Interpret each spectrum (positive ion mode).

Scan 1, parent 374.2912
dominant, above 50% of base peak: 293.212 [C18H29O3+] | major, 20-50%: 71.086 [C5H11+] 357.204 151.112 [C10H15O+] 311.221 99.081 [C6H11O+] | minor, 5-20%: 95.086 [C7H11+] 125.097 [C8H13O+] 81.071 [C6H9+] 275.203
Annotation: Ion C20H40NO5+, likely [M+NH4]+ of C20H36O5; structure open. Estimated probability 0.89. Eluted at 19.5 min.

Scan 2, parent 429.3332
dominant, above 50% of base peak: 384.276 [C21H38NO5+] 90.056 [C3H8NO2+] 366.265 [C21H36NO4+] | major, 20-50%: 385.279 81.071 [C6H9+] | minor, 5-20%: 99.081 [C6H11O+] 367.267 95.086 [C7H11+] 93.071 [C7H9+] 119.086 [C9H11+]
Annotation: Best ion formula, uncertain: C23H45N2O5+. Estimated probability 0.53. Eluted at 19.5 min.

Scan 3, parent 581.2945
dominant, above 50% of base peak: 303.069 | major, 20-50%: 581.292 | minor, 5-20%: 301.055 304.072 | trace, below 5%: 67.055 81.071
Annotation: Ranked ion formulas (unconfirmed): C28H46NaO11+ (83% of fragment height). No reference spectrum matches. Eluted at 19.5 min.

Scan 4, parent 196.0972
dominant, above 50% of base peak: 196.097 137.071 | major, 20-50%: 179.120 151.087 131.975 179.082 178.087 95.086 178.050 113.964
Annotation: Best ion formula, uncertain: C10H14NO3+. The call may need more than this one scan. Eluted at 19.5 min.

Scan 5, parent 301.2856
dominant, above 50% of base peak: 240.233 [C15H30NO+] | major, 20-50%: 301.286 [C17H37N2O2+ (precursor)] 241.236 | trace, below 5%: 57.071 [C4H9+] 95.086 71.086 109.102 85.102 183.175 102.092
Annotation: Likely lauramidopropyl dimethylamine oxide, CCCCCCCCCCCC(=O)NCCC[N+](C)(C)[O-] or a close isomer (C17H36N2O2, [M+H]+). Likely class: Fatty Acyls. Estimated probability 0.76. Eluted at 19.5 min.
Chance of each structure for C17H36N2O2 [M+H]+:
lauramidopropyl dimethylamine oxide, CCCCCCCCCCCC(=O)NCCC[N+](C)(C)[O-]: 76%
none of these: 24%

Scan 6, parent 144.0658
dominant, above 50% of base peak: 144.066 [C6H10NO3+ (precursor)] 121.967 | major, 20-50%: 98.061 [C5H8NO+] 126.056 [C6H8NO2+] | minor, 5-20%: 62.930 84.045 [C4H6NO+] 98.097 96.045 [C5H6NO+] 70.066 [C4H8N+] 85.029 [C4H5O2+]
Annotation: Ion formula C6H10NO3+; adduct and structure open. Estimated probability 1.00. Eluted at 19.5 min.

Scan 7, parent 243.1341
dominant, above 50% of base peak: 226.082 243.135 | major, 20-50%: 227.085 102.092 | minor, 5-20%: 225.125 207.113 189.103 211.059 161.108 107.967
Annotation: Losses from the precursor: H2O to 225.125, 2 H2O to 207.113, 3 H2O to 189.103. Fragments with one fitting formula: 102.092 C5H12NO+. No formula scored well. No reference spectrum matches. Eluted at 19.5 min.

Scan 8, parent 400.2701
dominant, above 50% of base peak: 106.051 [C3H8NO3+] 382.260 [C21H36NO5+] | major, 20-50%: 60.045 [C2H6NO+] 295.228 [C18H31O3+] 277.217 [C18H29O2+] 383.263 | minor, 5-20%: 400.269 [C21H38NO6+ (precursor)] 88.040 [C3H6NO2+] 151.112 [C10H15O+] 95.086 [C7H11+]
Annotation: Ion C21H38NO6+, likely [M+H]+ of C21H37NO6; structure open. Estimated probability 0.81. Eluted at 19.5 min.

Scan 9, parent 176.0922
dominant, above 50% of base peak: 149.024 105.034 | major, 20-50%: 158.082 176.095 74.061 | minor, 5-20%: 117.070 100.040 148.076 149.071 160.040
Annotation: Ion C7H14NO4+, likely [M+H]+ of C7H13NO4; structure open. Eluted at 19.6 min.

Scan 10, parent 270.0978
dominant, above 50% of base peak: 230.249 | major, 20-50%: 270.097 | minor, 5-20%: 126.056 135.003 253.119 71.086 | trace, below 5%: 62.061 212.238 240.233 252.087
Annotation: Best ion formula, uncertain: C12H16NO6+. The call may need more than this one scan. Some main peaks are unassigned, so the spectrum may be mixed. Eluted at 19.6 min.

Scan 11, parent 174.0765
dominant, above 50% of base peak: 174.078 [C7H12NO4+ (precursor)] 98.985 126.056 [C6H8NO2+] 108.045 [C6H6NO+] 128.071 [C6H10NO2+] 119.086 133.102 | major, 20-50%: 80.050 [C5H6N+] 105.071 68.050 [C4H6N+]
Annotation: Best ion formula, uncertain: C7H12NO4+. Estimated probability 0.76. Eluted at 19.6 min.

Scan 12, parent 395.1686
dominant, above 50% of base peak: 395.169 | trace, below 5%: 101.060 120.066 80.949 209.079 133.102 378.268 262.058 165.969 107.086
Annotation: Ion formula C18H28NaO8+; adduct and structure open. A better scan would help confirm this. Eluted at 19.6 min.

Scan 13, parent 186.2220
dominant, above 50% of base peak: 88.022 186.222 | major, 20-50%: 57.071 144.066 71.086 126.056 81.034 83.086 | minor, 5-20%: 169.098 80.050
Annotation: Ion formula C12H28N+; adduct and structure open. Some main peaks are unassigned, so the spectrum may be mixed. Eluted at 19.6 min.

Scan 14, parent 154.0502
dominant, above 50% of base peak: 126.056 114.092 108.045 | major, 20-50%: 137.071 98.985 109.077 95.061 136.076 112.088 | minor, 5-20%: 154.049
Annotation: Ion C7H8NO3+, likely [M+H]+ of C7H7NO3; structure open. Some main peaks are unassigned, so the spectrum may be mixed. Eluted at 19.6 min.

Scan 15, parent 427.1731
dominant, above 50% of base peak: 427.174 [C22H28NaO7+ (precursor)] | major, 20-50%: 216.076 [C11H13NaO3+•] | trace, below 5%: 93.070 [C7H9+] 121.855 110.040 334.184
Annotation: Best ion formula, uncertain: C22H28NaO7+. Estimated probability 0.63. Eluted at 19.6 min.
Chance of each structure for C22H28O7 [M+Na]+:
C=CCc1cc(OC)c(OC(C)C(O)c2cc(OC)c(O)c(OC)c2)c(OC)c1: 44%
C=CCc1cc(OC)c(OC(C)C(O)c2cc(O)c(OC)c(OC)c2)c(OC)c1: 3%
none of these: 53%

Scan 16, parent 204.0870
dominant, above 50% of base peak: 149.024 85.029 [C4H5O2+] 97.029 [C5H5O2+] 187.087 | major, 20-50%: 81.034 [C5H5O+] 144.066 [C6H10NO3+] 126.055 [C6H8NO2+] 109.029 [C6H5O2+] 69.034 [C4H5O+] 127.039 [C6H7O3+]
Annotation: Ion formula C8H14NO5+; adduct and structure open. Estimated probability 0.99. Eluted at 19.6 min.

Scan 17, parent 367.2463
dominant, above 50% of base peak: 367.246 [C19H36NaO5+ (precursor)] | major, 20-50%: 297.207 [C17H29O4+] | minor, 5-20%: 251.201 [C16H27O2+] 350.233 279.196 [C17H27O3+] 90.056 95.086 [C7H11+] 233.191 [C16H25O+] 111.045 [C6H7O2+] 322.238
Annotation: Best ion formula, uncertain: C19H36NaO5+. The call may need more than this one scan. Estimated probability 0.62. Eluted at 19.7 min.
Chance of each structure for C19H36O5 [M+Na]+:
bempedoic acid, CC(C)(CCCCCC(O)CCCCCC(C)(C)C(=O)O)C(=O)O: 19%
none of these: 81%

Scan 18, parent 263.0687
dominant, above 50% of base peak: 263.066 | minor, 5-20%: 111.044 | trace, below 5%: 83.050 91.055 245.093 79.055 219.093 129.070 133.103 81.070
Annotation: Fragments with one fitting formula: 111.044 C6H7O2+, 91.055 C7H7+, 83.050 C5H7O+, 81.070 C6H9+, 79.055 C6H7+. Commonly read as 91.055 (benzyl or tropylium), though other structures fit. Ranked ion formulas (unconfirmed): C10H16O6P+ (56% of fragment height). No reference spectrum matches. Eluted at 19.7 min.

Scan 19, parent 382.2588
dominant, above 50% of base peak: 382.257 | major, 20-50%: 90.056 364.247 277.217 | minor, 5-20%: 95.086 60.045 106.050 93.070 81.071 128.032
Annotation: Fragments with one fitting formula: 106.050 C3H8NO3+, 95.086 C7H11+, 93.070 C7H9+, 90.056 C3H8NO2+, 81.071 C6H9+. No formula scored well. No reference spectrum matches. Eluted at 19.7 min.

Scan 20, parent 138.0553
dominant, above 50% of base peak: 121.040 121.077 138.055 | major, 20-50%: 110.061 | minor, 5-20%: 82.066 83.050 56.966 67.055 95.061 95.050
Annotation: Best ion formula, uncertain: C7H8NO2+. Some main peaks are unassigned, so the spectrum may be mixed. Eluted at 19.7 min.

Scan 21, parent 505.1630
dominant, above 50% of base peak: 263.069 [C15H12NaO3+] | major, 20-50%: 264.075 | minor, 5-20%: 505.167 [C30H26NaO6+ (precursor)] 459.165 391.177 | trace, below 5%: 72.999 107.053 246.824
Annotation: Best ion formula, uncertain: C30H26NaO6+. Estimated probability 0.68. Eluted at 19.7 min.

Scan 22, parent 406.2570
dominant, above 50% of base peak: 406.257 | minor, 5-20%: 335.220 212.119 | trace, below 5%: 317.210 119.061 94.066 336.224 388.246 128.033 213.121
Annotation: Fragments with one fitting formula: 119.061 C7H7N2+, 94.066 C6H8N+. No formula scored well. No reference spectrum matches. Eluted at 19.7 min.

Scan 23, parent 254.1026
dominant, above 50% of base peak: 254.103 [C12H16NO5+ (precursor)] 98.985 | major, 20-50%: 237.124 85.029 [C4H5O2+] 219.113 81.034 [C5H5O+] 237.186 163.061 [C6H11O5+] | minor, 5-20%: 95.086 [C7H11+] 127.039 [C6H7O3+]
Annotation: Ion formula C12H16NO5+; adduct and structure open. Another ion of the same compound would help confirm this. Estimated probability 0.96. Eluted at 19.7 min.

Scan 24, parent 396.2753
dominant, above 50% of base peak: 101.060 [C5H9O2+] | major, 20-50%: 120.066 [C4H10NO3+] 74.061 [C3H8NO+] 396.273 [C22H38NO5+ (precursor)] | minor, 5-20%: 378.264 102.056 [C4H8NO2+] 95.086 [C7H11+] 93.071 [C7H9+] 81.071 [C6H9+] 272.149
Annotation: Best ion formula, uncertain: C22H38NO5+. The call may need more than this one scan. Estimated probability 0.53. Eluted at 19.7 min.

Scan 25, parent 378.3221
dominant, above 50% of base peak: 378.322 [C20H44NO5+ (precursor)] | major, 20-50%: 286.276 [C17H36NO2+] 132.102 [C6H14NO2+] | minor, 5-20%: 338.045 72.082 [C4H10N+] 118.087 [C5H12NO2+] 329.006 287.279 58.066 [C3H8N+] | trace, below 5%: 81.071 [C6H9+]
Annotation: Best ion formula, uncertain: C20H44NO5+. Estimated probability 0.68. Eluted at 19.7 min.

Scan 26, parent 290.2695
dominant, above 50% of base peak: 290.270 [C16H36NO3+ (precursor)] | major, 20-50%: 242.248 [C15H32NO+] 88.076 [C4H10NO+] | minor, 5-20%: 60.045 [C2H6NO+] 74.061 [C3H8NO+] 243.252 273.185 122.082 [C4H12NO3+] 109.066 [C7H9O+] 56.050 [C3H6N+]
Annotation: Best ion formula, uncertain: C16H36NO3+. Estimated probability 0.90. Eluted at 19.7 min.

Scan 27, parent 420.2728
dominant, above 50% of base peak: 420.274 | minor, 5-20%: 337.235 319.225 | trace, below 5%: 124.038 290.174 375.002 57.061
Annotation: Ion C22H39NNaO5+, likely [M+Na]+ of C22H39NO5; structure open. Eluted at 19.7 min.

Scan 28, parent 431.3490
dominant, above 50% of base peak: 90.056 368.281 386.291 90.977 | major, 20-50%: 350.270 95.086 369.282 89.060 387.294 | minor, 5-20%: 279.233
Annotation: Losses from the precursor: C2H7N to 386.291. Ranked ion formulas (unconfirmed): C23H47N2O5+ (67% of fragment height). If right, neutral C23H46N2O5, [M+H]+. If C23H47N2O5+: peaks explained: 386.291 C21H40NO5+, 368.281 C21H38NO4+, 350.270 C21H36NO3+, 95.086 C7H11+, 90.056 C3H8NO2+. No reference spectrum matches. Eluted at 19.7 min.

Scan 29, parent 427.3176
dominant, above 50% of base peak: 90.056 [C3H8NO2+] | major, 20-50%: 62.983 314.134 364.250 [C21H34NO4+] 81.071 [C6H9+] | minor, 5-20%: 275.202 109.065 [C7H9O+] 145.101 [C11H13+] 134.045 [C4H8NO4+] 131.086 [C10H11+]
Annotation: Best ion formula, uncertain: C23H43N2O5+. Estimated probability 0.56. Eluted at 19.8 min.

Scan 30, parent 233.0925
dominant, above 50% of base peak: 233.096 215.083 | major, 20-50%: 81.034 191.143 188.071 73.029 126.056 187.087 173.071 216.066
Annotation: Losses from the precursor: H2O to 215.083, CH3NO to 188.071, CH2O2 to 187.087, C2H4O2 to 173.071. Fragments with one fitting formula: 173.071 C10H9N2O+, 126.056 C6H8NO2+, 81.034 C5H5O+, 73.029 C3H5O2+. No formula scored well. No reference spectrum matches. Eluted at 19.8 min.

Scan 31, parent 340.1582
dominant, above 50% of base peak: 174.128 [C12H16N+] 340.158 [C20H23ClN3+ (precursor)] | major, 20-50%: 140.027 [C7H7ClN+] | minor, 5-20%: 146.097 [C10H12N+] 175.132 145.089 185.108 [C12H13N2+] 114.092 173.120 209.165
Annotation: Ion C20H23ClN3+, likely [M]+ of C20H23ClN3; structure open. Estimated probability 0.74. Eluted at 19.8 min.
Chance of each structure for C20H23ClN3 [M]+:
CC[N+]1=C(C=NN(C)c2ccc(Cl)cc2)C(C)(C)c2ccccc21: 32%
none of these: 68%

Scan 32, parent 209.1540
dominant, above 50% of base peak: 209.154 [C13H21O2+ (precursor)] | trace, below 5%: 193.123 [C12H17O2+] 192.066 194.131 [C12H18O2+•] 150.055 57.071 [C4H9+] 192.102 84.960 164.071 96.045
Annotation: Best ion formula, uncertain: C13H21O2+. Estimated probability 0.61. Eluted at 19.8 min.

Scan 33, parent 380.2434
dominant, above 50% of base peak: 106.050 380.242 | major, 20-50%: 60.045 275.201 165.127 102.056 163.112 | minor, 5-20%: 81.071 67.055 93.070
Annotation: Fragments with one fitting formula: 106.050 C3H8NO3+, 102.056 C4H8NO2+, 93.070 C7H9+, 81.071 C6H9+, 67.055 C5H7+. No formula scored well. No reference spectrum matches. Eluted at 19.8 min.

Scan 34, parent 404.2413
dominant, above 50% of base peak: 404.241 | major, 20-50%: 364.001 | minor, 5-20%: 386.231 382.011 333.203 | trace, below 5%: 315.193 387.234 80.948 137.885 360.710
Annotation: Ion formula C21H35NNaO5+; adduct and structure open. A better scan would help confirm this. Eluted at 19.8 min.

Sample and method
Sample origin: Cyrtopodium glutiniferum
MS platform: Q Exactive Plus
Preparation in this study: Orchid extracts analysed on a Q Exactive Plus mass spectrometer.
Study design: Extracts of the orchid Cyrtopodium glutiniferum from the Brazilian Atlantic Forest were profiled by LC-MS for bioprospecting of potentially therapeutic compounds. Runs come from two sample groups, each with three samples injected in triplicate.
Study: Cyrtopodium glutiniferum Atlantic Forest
